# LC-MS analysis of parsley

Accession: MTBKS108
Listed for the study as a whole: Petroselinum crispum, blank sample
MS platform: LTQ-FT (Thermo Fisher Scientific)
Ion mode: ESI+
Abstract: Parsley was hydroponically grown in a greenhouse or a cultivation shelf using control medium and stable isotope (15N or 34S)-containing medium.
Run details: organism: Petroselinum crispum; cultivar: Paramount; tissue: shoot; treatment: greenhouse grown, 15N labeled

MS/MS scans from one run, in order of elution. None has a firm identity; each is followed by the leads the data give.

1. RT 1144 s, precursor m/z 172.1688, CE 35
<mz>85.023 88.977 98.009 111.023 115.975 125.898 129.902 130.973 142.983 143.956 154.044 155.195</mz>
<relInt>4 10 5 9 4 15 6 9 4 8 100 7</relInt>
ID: Best ion formula, uncertain: C10H22NO+. This scan alone may not settle the call. Some main peaks are unassigned, so the spectrum may be mixed.

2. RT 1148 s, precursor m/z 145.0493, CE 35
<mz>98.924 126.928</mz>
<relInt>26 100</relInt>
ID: Best ion formula, uncertain: C6H9O4+. Some main peaks are unassigned, so the spectrum may be mixed.

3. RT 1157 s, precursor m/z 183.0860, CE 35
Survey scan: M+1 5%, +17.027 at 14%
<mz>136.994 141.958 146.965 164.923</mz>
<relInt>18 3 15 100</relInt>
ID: Best ion formula, uncertain: C6H15O6+. Some main peaks are unassigned, so the spectrum may be mixed.

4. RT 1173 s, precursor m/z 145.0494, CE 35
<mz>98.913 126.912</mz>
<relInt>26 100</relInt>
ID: Best ion formula, uncertain: C6H9O4+. Another ion of the same compound would help confirm this. Some main peaks are unassigned, so the spectrum may be mixed.

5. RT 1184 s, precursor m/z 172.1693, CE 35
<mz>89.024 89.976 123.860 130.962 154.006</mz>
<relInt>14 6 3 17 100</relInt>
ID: Best ion formula, uncertain: C10H22NO+. Some main peaks are unassigned, so the spectrum may be mixed.

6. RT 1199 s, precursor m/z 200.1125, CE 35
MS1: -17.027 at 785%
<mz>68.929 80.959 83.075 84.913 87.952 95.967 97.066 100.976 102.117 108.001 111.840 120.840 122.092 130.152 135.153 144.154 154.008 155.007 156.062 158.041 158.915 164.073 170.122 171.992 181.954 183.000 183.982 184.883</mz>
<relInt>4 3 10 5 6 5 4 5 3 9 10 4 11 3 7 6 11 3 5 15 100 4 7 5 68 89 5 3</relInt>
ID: Best ion formula, uncertain: C6H18NO6+. Another ion of the same compound would help confirm this. Some main peaks are unassigned, so the spectrum may be mixed.

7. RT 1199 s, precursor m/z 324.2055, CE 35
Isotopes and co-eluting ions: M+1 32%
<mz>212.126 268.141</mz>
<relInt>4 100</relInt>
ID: Best ion formula, uncertain: C20H26N3O+. This scan alone may not settle the call. Some main peaks are unassigned, so the spectrum may be mixed.

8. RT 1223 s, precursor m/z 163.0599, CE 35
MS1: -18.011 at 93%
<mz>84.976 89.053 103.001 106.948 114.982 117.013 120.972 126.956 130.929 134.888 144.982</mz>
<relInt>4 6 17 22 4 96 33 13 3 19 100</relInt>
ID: Best ion formula, uncertain: C6H11O5+. This scan alone may not settle the call. Some main peaks are unassigned, so the spectrum may be mixed.

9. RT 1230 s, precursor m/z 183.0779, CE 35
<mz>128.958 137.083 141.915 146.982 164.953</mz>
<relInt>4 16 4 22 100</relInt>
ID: Best ion formula, uncertain: C6H16O4P+. Some main peaks are unassigned, so the spectrum may be mixed. The spectrum may be mixed.

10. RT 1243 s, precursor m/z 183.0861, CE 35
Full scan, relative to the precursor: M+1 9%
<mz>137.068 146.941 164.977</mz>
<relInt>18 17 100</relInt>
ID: Best ion formula, uncertain: C6H15O6+. Some main peaks are unassigned, so the spectrum may be mixed.

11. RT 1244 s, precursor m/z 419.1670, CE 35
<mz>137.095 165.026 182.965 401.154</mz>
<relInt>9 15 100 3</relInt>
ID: Candidate ion formulas, none certain: C17H27N2O10+, score 0.09. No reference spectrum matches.

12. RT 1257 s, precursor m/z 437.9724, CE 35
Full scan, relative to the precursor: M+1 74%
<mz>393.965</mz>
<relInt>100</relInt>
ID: Reads as inorganic or metal-containing ion.

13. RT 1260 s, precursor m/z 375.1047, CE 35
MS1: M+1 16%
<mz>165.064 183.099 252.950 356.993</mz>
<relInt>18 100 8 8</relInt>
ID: No confident formula. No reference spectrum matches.

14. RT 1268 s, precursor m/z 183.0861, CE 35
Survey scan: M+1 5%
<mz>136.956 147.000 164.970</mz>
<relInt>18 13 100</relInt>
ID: Best ion formula, uncertain: C6H15O6+. This scan alone may not settle the call. Some main peaks are unassigned, so the spectrum may be mixed.

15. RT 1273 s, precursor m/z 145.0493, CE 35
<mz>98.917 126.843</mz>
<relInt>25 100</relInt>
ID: Best ion formula, uncertain: C6H9O4+. Some main peaks are unassigned, so the spectrum may be mixed.
